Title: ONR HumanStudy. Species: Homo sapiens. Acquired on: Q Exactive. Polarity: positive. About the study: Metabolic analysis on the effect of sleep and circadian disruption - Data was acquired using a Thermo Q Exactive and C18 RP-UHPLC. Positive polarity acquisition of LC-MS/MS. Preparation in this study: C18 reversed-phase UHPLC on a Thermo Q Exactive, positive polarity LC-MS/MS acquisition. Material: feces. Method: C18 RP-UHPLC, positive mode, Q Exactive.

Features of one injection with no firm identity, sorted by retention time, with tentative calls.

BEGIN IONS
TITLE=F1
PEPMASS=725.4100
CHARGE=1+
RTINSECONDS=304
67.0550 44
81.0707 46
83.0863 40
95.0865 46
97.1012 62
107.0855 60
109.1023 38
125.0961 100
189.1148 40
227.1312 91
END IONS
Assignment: Low-mass fragments fit 109.1023 C8H13+, 107.0855 C8H11+, 97.1012 C7H13+, 95.0865 C7H11+, 83.0863 C6H11+, 81.0707 C6H9+, 67.0550 C5H7+.

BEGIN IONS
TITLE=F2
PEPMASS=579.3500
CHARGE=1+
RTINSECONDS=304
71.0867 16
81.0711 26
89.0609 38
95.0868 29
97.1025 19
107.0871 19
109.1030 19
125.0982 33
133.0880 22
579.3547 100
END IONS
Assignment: Low-mass fragments fit 95.0868 C7H11+, 89.0609 C4H9O2+, 81.0711 C6H9+, 71.0867 C5H11+. Possible markers: 89.0609 (polyethylene glycol unit).

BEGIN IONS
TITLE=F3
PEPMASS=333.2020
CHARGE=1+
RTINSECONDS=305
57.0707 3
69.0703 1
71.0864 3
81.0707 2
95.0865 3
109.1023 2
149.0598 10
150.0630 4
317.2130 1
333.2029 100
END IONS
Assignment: Low-mass fragments fit 109.1023 C8H13+, 95.0865 C7H11+, 81.0707 C6H9+, 71.0864 C5H11+, 69.0703 C5H9+, 57.0707 C4H9+. Tentative formulas, best first: C15H29N2O6+ (88% of fragment height).

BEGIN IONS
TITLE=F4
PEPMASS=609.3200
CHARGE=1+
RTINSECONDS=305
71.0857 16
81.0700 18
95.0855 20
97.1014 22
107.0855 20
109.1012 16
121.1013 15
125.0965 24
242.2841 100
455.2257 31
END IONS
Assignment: Best ion formula, uncertain: C30H50NaO11+. Another ion of the same compound would help confirm this.
Annotated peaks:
71.0857 C5H11+
81.0700 C6H9+
95.0855 C7H11+
97.1014 C7H13+
107.0855 C8H11+
109.1012 C8H13+
121.1013 C9H13+

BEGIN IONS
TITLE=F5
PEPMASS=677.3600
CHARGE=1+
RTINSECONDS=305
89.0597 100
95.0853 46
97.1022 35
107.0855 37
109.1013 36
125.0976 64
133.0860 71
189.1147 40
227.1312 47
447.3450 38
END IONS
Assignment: Low-mass fragments fit 109.1013 C8H13+, 107.0855 C8H11+, 97.1022 C7H13+, 95.0853 C7H11+, 89.0597 C4H9O2+. Possible markers: 89.0597 (polyethylene glycol unit).

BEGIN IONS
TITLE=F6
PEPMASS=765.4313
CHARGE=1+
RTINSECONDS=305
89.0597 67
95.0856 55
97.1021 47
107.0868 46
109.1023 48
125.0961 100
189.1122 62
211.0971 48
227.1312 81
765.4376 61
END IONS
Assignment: Low-mass fragments fit 109.1023 C8H13+, 97.1021 C7H13+, 95.0856 C7H11+, 89.0597 C4H9O2+. Possible markers: 89.0597 (polyethylene glycol unit).

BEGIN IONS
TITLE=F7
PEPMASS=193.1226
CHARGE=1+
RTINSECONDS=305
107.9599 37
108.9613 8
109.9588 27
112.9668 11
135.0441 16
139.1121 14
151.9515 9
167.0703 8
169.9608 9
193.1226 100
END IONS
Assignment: Best ion formula, uncertain: C12H17O2+.

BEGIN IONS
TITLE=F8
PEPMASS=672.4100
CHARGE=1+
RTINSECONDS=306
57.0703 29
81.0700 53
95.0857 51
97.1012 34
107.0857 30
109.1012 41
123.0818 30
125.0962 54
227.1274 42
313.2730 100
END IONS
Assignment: Best ion formula, uncertain: C31H62NO14+. This scan alone may not settle the call.
Annotated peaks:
57.0703 C4H9+
81.0700 C6H9+
95.0857 C7H11+
97.1012 C7H13+
107.0857 C8H11+
109.1012 C8H13+
227.1274 C12H19O4+
313.2730 C19H37O3+

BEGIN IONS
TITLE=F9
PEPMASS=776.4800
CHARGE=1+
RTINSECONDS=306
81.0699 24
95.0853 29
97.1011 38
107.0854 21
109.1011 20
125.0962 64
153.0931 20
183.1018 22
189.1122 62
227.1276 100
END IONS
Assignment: Best ion formula, uncertain: C39H70NO14+. This scan alone may not settle the call.
Annotated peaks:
81.0699 C6H9+
95.0853 C7H11+
97.1011 C7H13+
107.0854 C8H11+
109.1011 C8H13+
183.1018 C10H15O3+
189.1122 C9H17O4+
227.1276 C12H19O4+

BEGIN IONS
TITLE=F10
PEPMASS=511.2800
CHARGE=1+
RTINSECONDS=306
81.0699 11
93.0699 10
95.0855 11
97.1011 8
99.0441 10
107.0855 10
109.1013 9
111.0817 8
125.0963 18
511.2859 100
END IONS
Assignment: Best ion formula, uncertain: C27H44O7P+. Another ion of the same compound would help confirm this.
Annotated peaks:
81.0699 C6H9+
93.0699 C7H9+
95.0855 C7H11+
97.1011 C7H13+
99.0441 C5H7O2+
107.0855 C8H11+
109.1013 C8H13+
111.0817 C7H11O+
511.2859 C27H44O7P+ (precursor)

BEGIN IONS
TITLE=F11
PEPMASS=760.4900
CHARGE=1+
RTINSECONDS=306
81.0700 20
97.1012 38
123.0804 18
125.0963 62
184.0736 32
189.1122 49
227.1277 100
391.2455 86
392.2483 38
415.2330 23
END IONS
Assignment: Low-mass fragments fit 97.1012 C7H13+, 81.0700 C6H9+.

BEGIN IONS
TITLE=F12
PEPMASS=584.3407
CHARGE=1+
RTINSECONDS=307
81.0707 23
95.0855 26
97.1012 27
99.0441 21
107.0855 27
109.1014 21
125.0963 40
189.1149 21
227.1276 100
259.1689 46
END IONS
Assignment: Best ion formula, uncertain: C28H51NNaO10+. Another ion of the same compound would help confirm this.
Annotated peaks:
81.0707 C6H9+
95.0855 C7H11+
97.1012 C7H13+
99.0441 C5H7O2+
107.0855 C8H11+
109.1014 C8H13+
227.1276 C12H19O4+

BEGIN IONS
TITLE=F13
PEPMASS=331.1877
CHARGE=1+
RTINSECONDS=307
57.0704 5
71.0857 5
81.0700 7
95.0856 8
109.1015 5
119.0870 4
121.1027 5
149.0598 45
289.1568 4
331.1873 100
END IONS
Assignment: Tentatively 2-(2-heptoxyethoxy)ethyl benzoate, CCCCCCCOCCOCCOC(=O)c1ccccc1 (C18H28O4, [M+Na]+). This scan alone may not settle the call.
Ranked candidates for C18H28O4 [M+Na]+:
2-(2-heptoxyethoxy)ethyl benzoate, CCCCCCCOCCOCCOC(=O)c1ccccc1, p=0.51
something else, p=0.49
Annotated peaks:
57.0704 C4H9+
71.0857 C5H11+
81.0700 C6H9+
95.0856 C7H11+
109.1015 C8H13+
149.0598 C9H9O2+
331.1873 C18H28NaO4+ (precursor)

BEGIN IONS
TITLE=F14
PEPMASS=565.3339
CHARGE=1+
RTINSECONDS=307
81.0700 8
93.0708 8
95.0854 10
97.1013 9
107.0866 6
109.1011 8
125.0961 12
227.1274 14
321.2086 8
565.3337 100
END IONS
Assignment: Low-mass fragments fit 109.1011 C8H13+, 107.0866 C8H11+, 97.1013 C7H13+, 95.0854 C7H11+, 93.0708 C7H9+, 81.0700 C6H9+.

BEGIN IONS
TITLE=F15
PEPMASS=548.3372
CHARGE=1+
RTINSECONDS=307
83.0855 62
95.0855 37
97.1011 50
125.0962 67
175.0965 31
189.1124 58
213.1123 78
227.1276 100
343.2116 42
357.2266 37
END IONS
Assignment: Tentatively CCCCCCCC(=O)OCC(COC(=O)CCC(=O)OC(C)CC(=O)O)OC(=O)CCCCCCC or a related isomer (C27H46O10, [M+NH4]+).
Annotated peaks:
83.0855 C6H11+
95.0855 C7H11+
97.1011 C7H13+
175.0965 C8H15O4+
189.1124 C9H17O4+
213.1123 C11H17O4+
227.1276 C12H19O4+
343.2116 C18H31O6+
357.2266 C19H33O6+

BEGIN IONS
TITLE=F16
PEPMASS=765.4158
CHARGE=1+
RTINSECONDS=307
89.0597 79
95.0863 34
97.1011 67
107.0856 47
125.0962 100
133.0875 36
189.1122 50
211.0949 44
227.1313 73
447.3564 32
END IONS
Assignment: Low-mass fragments fit 107.0856 C8H11+, 97.1011 C7H13+, 95.0863 C7H11+, 89.0597 C4H9O2+. Possible markers: 89.0597 (polyethylene glycol unit).

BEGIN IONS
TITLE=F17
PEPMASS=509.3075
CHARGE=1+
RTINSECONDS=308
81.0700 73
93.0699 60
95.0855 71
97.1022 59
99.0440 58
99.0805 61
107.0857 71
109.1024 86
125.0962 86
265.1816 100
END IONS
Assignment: Best ion formula, uncertain: C26H46NaO8+. Another ion of the same compound would help confirm this.
Annotated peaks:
81.0700 C6H9+
93.0699 C7H9+
95.0855 C7H11+
97.1022 C7H13+
99.0440 C5H7O2+
99.0805 C6H11O+
107.0857 C8H11+
109.1024 C8H13+
265.1816 C16H25O3+

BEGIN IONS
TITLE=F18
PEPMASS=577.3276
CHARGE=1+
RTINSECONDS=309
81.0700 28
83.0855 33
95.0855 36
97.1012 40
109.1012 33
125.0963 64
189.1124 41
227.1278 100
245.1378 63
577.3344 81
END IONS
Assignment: Low-mass fragments fit 109.1012 C8H13+, 97.1012 C7H13+, 95.0855 C7H11+, 83.0855 C6H11+, 81.0700 C6H9+. Tentative formulas, best first: C32H50O7P+ (96% of fragment height).

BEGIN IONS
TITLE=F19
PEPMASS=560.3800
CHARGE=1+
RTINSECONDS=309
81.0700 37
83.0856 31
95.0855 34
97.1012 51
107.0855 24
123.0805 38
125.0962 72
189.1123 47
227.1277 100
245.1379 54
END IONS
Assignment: Low-mass fragments fit 107.0855 C8H11+, 97.1012 C7H13+, 95.0855 C7H11+, 83.0856 C6H11+, 81.0700 C6H9+. Tentative formulas, best first: C29H54NO9+ (100% of fragment height). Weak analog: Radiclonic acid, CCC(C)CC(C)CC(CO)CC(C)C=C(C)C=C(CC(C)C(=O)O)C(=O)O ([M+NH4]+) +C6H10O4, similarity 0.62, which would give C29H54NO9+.

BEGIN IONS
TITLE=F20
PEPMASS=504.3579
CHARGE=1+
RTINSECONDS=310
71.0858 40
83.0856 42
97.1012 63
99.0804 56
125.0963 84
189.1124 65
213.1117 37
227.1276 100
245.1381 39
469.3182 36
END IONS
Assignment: Low-mass fragments fit 97.1012 C7H13+, 83.0856 C6H11+, 71.0858 C5H11+.

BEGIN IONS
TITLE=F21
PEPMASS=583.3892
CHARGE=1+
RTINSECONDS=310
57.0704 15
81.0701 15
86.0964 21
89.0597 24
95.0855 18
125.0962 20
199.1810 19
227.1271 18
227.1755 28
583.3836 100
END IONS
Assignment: Low-mass fragments fit 95.0855 C7H11+, 89.0597 C4H9O2+, 86.0964 C5H12N+, 81.0701 C6H9+, 57.0704 C4H9+. Possible markers: 89.0597 (polyethylene glycol unit), 86.0964 (leucine or isoleucine immonium).

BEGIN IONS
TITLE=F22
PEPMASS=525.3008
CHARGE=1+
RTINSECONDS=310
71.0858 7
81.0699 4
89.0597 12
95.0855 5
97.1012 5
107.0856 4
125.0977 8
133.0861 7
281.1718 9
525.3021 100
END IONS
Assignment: Low-mass fragments fit 107.0856 C8H11+, 97.1012 C7H13+, 95.0855 C7H11+, 89.0597 C4H9O2+, 81.0699 C6H9+, 71.0858 C5H11+. Possible markers: 89.0597 (polyethylene glycol unit).

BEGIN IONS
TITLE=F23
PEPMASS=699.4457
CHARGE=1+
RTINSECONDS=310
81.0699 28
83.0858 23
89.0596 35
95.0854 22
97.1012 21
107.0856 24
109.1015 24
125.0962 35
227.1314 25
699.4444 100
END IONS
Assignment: Low-mass fragments fit 109.1015 C8H13+, 107.0856 C8H11+, 97.1012 C7H13+, 95.0854 C7H11+, 89.0596 C4H9O2+, 83.0858 C6H11+, 81.0699 C6H9+. Possible markers: 89.0596 (polyethylene glycol unit).

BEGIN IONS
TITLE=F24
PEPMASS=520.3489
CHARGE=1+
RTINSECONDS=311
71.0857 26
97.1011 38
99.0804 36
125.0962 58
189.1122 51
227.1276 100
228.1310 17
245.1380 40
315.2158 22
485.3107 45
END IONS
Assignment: C26H50NO9+; most likely C26H46O9 as [M+NH4]+. No structure assigned.
Annotated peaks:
71.0857 C5H11+
97.1011 C7H13+
99.0804 C6H11O+
189.1122 C9H17O4+
227.1276 C12H19O4+
245.1380 C12H21O5+
315.2158 C17H31O5+
485.3107 C26H45O8+

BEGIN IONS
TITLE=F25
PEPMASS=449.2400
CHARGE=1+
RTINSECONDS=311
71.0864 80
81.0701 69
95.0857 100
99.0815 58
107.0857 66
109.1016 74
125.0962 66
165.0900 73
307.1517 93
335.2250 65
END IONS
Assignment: Best ion formula, uncertain: C22H33N4O6+. This spectrum alone may not be enough to confirm it.
Annotated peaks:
71.0864 C5H11+
81.0701 C6H9+
95.0857 C7H11+
99.0815 C6H11O+
107.0857 C8H11+
109.1016 C8H13+
165.0900 C10H13O2+
335.2250 C21H27N4+

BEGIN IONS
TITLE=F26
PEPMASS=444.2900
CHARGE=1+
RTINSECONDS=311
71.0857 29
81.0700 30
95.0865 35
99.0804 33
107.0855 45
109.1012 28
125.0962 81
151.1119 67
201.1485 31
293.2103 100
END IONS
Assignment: Low-mass fragments fit 109.1012 C8H13+, 107.0855 C8H11+, 95.0865 C7H11+, 81.0700 C6H9+, 71.0857 C5H11+.

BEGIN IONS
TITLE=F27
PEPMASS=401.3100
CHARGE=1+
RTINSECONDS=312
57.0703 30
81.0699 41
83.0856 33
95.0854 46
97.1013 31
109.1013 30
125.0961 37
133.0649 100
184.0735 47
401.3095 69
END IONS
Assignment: Low-mass fragments fit 109.1013 C8H13+, 97.1013 C7H13+, 95.0854 C7H11+, 83.0856 C6H11+, 81.0699 C6H9+, 57.0703 C4H9+.

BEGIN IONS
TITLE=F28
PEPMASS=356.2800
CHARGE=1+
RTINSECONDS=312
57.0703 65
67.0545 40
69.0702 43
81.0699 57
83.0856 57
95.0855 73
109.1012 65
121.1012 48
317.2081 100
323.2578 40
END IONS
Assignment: Best ion formula, uncertain: C20H38NO4+.
Annotated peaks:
57.0703 C4H9+
67.0545 C5H7+
69.0702 C5H9+
81.0699 C6H9+
83.0856 C6H11+
95.0855 C7H11+
109.1012 C8H13+
121.1012 C9H13+

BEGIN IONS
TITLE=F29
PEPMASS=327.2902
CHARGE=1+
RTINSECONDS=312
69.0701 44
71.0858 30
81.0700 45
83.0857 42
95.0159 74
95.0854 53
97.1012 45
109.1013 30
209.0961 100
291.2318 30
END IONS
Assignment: Low-mass fragments fit 109.1013 C8H13+, 97.1012 C7H13+, 95.0854 C7H11+, 83.0857 C6H11+, 81.0700 C6H9+, 71.0858 C5H11+, 69.0701 C5H9+.

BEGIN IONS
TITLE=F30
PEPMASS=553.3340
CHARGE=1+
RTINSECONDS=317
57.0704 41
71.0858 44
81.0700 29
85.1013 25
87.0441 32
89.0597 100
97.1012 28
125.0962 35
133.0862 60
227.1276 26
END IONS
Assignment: Best ion formula, uncertain: C28H50NaO9+.
Annotated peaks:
57.0704 C4H9+
71.0858 C5H11+
81.0700 C6H9+
85.1013 C6H13+
87.0441 C4H7O2+
89.0597 C4H9O2+
97.1012 C7H13+
133.0862 C6H13O3+
227.1276 C12H19O4+

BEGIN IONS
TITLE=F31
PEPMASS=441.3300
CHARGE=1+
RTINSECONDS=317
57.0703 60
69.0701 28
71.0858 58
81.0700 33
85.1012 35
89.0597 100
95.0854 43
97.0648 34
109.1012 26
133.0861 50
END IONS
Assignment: Low-mass fragments fit 109.1012 C8H13+, 95.0854 C7H11+, 89.0597 C4H9O2+, 85.1012 C6H13+, 81.0700 C6H9+, 71.0858 C5H11+, 69.0701 C5H9+, 57.0703 C4H9+. Possible markers: 89.0597 (polyethylene glycol unit). Tentative formulas, best first: C24H45N2O5+ (96% of fragment height).

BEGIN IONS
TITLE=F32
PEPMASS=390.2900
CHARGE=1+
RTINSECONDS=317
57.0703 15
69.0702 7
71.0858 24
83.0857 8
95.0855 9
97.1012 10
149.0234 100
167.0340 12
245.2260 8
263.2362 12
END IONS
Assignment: Low-mass fragments fit 97.1012 C7H13+, 95.0855 C7H11+, 83.0857 C6H11+, 71.0858 C5H11+, 69.0702 C5H9+, 57.0703 C4H9+.

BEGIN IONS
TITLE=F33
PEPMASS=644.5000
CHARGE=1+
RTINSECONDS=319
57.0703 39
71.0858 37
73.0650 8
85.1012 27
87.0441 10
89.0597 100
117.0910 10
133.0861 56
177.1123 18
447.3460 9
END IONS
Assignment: Low-mass fragments fit 89.0597 C4H9O2+, 87.0441 C4H7O2+, 85.1012 C6H13+, 71.0858 C5H11+, 57.0703 C4H9+. Possible markers: 89.0597 (polyethylene glycol unit).

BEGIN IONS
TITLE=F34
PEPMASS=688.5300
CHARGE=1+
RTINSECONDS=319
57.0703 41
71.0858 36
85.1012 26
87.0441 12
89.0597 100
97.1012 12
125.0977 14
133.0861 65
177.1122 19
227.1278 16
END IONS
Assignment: Low-mass fragments fit 97.1012 C7H13+, 89.0597 C4H9O2+, 87.0441 C4H7O2+, 85.1012 C6H13+, 71.0858 C5H11+, 57.0703 C4H9+. Possible markers: 89.0597 (polyethylene glycol unit).
